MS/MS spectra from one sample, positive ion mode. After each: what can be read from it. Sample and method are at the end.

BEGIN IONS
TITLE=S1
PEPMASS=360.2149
70.0672 17
104.0550 11
120.0851 2
181.0972 5
183.1528 8
201.1114 4 C10H17O4+
217.1342 3
229.1568 100 C16H21O+
230.1609 12
231.1667 3
312.1974 3
END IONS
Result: Best ion formula, uncertain: C21H30NO4+. This scan alone may not settle the call. Elutes at 143 s.

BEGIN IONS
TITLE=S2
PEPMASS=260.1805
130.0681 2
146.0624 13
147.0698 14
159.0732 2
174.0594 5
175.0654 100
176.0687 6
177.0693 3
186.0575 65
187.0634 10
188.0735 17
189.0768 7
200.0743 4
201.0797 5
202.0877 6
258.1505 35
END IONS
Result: Reads as calcium adduct ion (CaC11H28N2O2+). Elutes at 260 s.

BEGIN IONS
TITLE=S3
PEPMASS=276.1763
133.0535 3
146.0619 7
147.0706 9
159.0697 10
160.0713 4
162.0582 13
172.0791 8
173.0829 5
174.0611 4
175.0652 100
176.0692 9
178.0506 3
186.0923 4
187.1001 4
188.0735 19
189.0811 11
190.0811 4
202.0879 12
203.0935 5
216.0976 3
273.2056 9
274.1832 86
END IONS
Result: Reads as calcium adduct ion (CaC16H28O+). Elutes at 257 s.

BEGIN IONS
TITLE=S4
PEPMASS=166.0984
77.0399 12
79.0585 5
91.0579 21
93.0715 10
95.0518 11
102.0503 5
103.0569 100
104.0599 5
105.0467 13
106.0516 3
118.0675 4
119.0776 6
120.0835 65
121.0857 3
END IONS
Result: Best ion formula, uncertain: C8H12N3O+. This scan alone may not settle the call. Some main peaks are unassigned, so the spectrum may be mixed. Elutes at 41 s.

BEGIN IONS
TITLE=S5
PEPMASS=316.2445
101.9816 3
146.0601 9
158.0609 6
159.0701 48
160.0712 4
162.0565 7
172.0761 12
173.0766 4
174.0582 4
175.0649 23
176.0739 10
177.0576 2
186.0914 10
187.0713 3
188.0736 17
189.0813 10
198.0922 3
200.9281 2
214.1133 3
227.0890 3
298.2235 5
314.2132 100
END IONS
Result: Reads as calcium adduct ion (CaC15H36N2O2+). Elutes at 307 s.

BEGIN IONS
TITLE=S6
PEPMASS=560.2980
70.0648 5 C4H8N+
120.0847 9
141.1054 18
142.1062 3
148.0557 3
169.0996 30 C13H13+
170.1022 3
179.0868 2
185.0986 2
217.1348 10 C13H17N2O+
227.1070 6 C15H15O2+
244.1355 2
245.1153 100
246.1202 8
263.1472 5
264.1495 3
298.1595 4
302.1412 3
316.1677 8
392.1774 5 C14H26N5O8+
413.2155 3
489.2296 3
END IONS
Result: Ion C24H42N5O10+, likely [M+H]+ of C24H41N5O10; structure open. This scan alone may not settle the call. Elutes at 142 s.
Candidates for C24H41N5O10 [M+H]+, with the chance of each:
0.09 CCC(C)C(NC(=O)C(CCC(=O)O)NC(=O)C(N)C(C)O)C(=O)N1CCCC1C(=O)NC(C(=O)O)C(C)O (in silico)
0.05 CC(C)CC(NC(=O)C(CCC(=O)O)NC(=O)C(N)C(C)O)C(=O)N1CCCC1C(=O)NC(C(=O)O)C(C)O (in silico)
0.86 something else

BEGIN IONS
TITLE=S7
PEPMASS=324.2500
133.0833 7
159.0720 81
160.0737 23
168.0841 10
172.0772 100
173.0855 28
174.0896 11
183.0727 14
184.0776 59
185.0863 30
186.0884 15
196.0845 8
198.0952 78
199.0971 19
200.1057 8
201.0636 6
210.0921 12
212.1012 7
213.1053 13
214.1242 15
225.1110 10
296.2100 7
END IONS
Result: Reads as calcium adduct ion (CaC17H36N2O+). Elutes at 310 s.

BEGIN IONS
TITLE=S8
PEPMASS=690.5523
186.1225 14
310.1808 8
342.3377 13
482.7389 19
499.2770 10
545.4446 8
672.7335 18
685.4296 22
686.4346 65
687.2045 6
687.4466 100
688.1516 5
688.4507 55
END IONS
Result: Best ion formula, uncertain: C38H77NO7P+. This scan alone may not settle the call. Elutes at 428 s.

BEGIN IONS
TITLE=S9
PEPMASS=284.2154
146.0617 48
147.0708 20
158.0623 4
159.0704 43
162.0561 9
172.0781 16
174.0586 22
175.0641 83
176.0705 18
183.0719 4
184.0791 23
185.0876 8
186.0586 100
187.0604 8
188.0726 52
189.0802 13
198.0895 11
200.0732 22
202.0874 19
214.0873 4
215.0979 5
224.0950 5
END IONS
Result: Reads as calcium adduct ion (CaC14H32N2O+). Elutes at 277 s.

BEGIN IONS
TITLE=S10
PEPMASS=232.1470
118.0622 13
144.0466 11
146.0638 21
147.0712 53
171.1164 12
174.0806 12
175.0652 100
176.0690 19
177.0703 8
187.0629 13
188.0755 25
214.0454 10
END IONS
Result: Reads as calcium adduct ion (CaC9H24N2O2+). Elutes at 212 s.

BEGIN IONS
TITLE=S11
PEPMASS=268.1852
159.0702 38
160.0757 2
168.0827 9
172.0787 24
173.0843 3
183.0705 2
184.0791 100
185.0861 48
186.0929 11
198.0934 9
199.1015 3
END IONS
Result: Reads as calcium adduct ion (CaC13H28N2O+). Elutes at 264 s.

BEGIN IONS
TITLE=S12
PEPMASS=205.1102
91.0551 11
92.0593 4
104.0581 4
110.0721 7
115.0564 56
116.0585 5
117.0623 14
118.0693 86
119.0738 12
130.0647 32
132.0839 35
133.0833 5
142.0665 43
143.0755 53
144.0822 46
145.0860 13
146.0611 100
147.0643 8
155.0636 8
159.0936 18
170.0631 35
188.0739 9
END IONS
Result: Reads as calcium adduct ion (CaC6H19N3O2+). Elutes at 108 s.

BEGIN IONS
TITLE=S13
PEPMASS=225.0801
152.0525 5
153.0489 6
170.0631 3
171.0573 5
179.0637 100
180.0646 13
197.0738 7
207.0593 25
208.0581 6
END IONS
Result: Best ion formula, uncertain: C12H9N4O+. Some main peaks are unassigned, so the spectrum may be mixed. Elutes at 205 s.

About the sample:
Organism or sample type: Pseudomonas aeruginosa
Instrument: microTOF LC
Extract: ethyl acetate/methanol
Strain: PA14
Genotype: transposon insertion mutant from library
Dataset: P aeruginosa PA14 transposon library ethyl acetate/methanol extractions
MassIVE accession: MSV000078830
